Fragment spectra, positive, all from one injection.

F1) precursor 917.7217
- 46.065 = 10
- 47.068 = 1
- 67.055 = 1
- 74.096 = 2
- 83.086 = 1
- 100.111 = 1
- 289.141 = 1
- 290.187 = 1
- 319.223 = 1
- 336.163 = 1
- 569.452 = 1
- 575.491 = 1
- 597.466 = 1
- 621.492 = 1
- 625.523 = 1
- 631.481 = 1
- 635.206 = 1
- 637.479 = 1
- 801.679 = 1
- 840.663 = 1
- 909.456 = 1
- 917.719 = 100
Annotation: Best ion formula, uncertain: C57H98NaO7+. This ion alone may not settle the call.

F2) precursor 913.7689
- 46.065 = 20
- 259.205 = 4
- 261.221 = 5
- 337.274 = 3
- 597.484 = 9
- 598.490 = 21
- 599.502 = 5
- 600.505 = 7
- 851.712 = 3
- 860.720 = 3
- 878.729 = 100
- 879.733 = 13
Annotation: Best ion formula, uncertain: C57H102NO7+. What was isolated is the M+1 isotope of that ion.

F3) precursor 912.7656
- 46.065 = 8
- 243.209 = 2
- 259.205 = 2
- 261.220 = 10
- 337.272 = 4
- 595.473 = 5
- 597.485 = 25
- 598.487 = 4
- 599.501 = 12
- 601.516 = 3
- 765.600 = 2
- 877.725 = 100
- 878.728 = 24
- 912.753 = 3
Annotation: Best ion formula, uncertain: C57H102NO7+. Class: Glycerolipids.
Annotated peaks: m/z 595.473 C39H63O4+; m/z 597.485 C39H65O4+; m/z 599.501 C39H67O4+; m/z 877.725 C57H97O6+ (loss of H2O + NH3); m/z 912.753 precursor

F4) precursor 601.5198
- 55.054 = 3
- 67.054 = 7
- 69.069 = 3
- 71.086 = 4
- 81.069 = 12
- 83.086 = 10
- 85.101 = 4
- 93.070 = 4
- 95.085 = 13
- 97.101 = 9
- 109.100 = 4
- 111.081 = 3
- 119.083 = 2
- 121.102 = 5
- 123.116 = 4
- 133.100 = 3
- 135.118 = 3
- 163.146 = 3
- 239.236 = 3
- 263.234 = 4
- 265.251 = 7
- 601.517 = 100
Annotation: Likely formula C39H70O5 ([M+H-H2O]+, ion C39H69O4+). Class: Glycerolipids.
Annotated peaks: m/z 55.054 C4H7+; m/z 67.054 C5H7+; m/z 69.069 C5H9+; m/z 71.086 C5H11+; m/z 81.069 C6H9+; m/z 83.086 C6H11+; m/z 85.101 C6H13+; m/z 93.070 C7H9+; m/z 95.085 C7H11+; m/z 97.101 C7H13+; m/z 109.100 C8H13+; m/z 111.081 C7H11O+; m/z 121.102 C9H13+; m/z 239.236 C16H31O+; m/z 601.517 precursor

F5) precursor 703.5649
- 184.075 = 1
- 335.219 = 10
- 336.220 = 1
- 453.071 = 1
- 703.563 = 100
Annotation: Best ion formula, uncertain: C45H76NaO4+.
Annotated peaks: m/z 335.219 C18H32NaO4+; m/z 703.563 precursor

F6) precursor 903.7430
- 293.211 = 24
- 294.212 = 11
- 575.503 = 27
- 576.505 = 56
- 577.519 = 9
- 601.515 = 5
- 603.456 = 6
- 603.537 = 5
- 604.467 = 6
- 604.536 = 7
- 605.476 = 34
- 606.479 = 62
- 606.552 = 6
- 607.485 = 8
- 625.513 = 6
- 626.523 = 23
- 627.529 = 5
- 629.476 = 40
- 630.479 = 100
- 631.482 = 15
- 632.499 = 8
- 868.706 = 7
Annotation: Best ion formula, uncertain: C57H100NaO6+. The call may need more than this one scan.

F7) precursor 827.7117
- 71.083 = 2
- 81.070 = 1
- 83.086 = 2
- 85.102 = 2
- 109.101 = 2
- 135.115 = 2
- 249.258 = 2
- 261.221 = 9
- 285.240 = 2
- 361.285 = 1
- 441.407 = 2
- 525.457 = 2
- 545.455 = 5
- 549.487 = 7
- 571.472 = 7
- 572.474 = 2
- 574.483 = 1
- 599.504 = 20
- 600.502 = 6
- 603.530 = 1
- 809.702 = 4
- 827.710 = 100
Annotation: By mass alone: 109.101 C8H13+, 85.102 C6H13+, 83.086 C6H11+, 81.070 C6H9+.

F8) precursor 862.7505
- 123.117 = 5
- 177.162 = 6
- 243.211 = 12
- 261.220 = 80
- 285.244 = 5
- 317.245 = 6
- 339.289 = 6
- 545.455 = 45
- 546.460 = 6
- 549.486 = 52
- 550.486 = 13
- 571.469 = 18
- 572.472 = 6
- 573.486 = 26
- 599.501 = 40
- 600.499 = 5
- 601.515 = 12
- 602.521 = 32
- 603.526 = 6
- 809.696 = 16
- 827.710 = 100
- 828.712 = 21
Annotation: Likely formula C53H96O7 ([M+NH4]+, ion C53H100NO7+). Class: Glycerolipids.
Annotated peaks: m/z 123.117 C9H15+; m/z 243.211 C18H27+; m/z 261.220 C18H29O+; m/z 339.289 C21H39O3+; m/z 545.455 C35H61O4+; m/z 549.486 C35H65O4+; m/z 573.486 C37H65O4+; m/z 827.710 C53H95O6+ (loss of H2O + NH3)

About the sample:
Species: Homo sapiens
Instrument: 6545 Q-TOF LC/MS
Dose: 15 uL injection
Dataset: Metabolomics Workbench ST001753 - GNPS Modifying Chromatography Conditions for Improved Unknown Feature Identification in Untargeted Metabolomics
Keywords: GNPS
Repository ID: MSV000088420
